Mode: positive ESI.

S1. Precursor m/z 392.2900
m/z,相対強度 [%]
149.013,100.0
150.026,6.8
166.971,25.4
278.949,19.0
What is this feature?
Reads as siloxane background ion. A better scan would help confirm this. Confidence 0.93. Retention 285 s.

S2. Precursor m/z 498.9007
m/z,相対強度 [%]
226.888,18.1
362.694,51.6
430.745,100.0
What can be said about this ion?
Reads as inorganic or metal-containing ion. Confidence 0.65. Retention 80 s.

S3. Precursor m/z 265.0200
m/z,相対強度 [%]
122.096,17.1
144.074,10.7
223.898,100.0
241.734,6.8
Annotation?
Reads as inorganic or metal-containing ion. Confidence 0.65. Retention 71 s.

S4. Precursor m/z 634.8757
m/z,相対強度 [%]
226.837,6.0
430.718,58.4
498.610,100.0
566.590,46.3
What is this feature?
Reads as inorganic or metal-containing ion. Confidence 0.65. Retention 83 s.

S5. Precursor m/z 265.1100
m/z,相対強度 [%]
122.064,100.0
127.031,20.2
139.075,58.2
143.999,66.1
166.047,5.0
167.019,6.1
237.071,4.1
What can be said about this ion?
Best ion formula, uncertain: C12H17N4OS+. A better scan would help confirm this. Confidence 0.71. Retention 95 s.

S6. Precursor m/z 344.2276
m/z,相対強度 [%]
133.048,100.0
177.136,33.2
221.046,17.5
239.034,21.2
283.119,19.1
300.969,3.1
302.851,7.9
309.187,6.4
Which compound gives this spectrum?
Best ion formula, uncertain: C14H34NO8+. A better scan would help confirm this. Confidence 0.70. Retention 484 s.

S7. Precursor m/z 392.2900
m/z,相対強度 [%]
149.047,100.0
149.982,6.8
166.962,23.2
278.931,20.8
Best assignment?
Reads as siloxane background ion. Confidence 0.95. Retention 162 s.

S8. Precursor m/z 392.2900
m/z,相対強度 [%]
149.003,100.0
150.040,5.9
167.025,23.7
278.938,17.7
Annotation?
Reads as siloxane background ion. A better scan would help confirm this. Confidence 0.93. Retention 138 s.

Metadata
Species: Thalassiosira pseudonana
Mass spectrometer: Thermo Scientific LTQ FT Ultra
Study design: The study characterizes dissolved organic matter produced by the diatom Thalassiosira pseudonana using untargeted metabolomics. It profiles both intracellular (endo) and extracellular (exo) metabolites.
Method: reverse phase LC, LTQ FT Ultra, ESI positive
Extract: 90:10 water:acetonitrile
Title: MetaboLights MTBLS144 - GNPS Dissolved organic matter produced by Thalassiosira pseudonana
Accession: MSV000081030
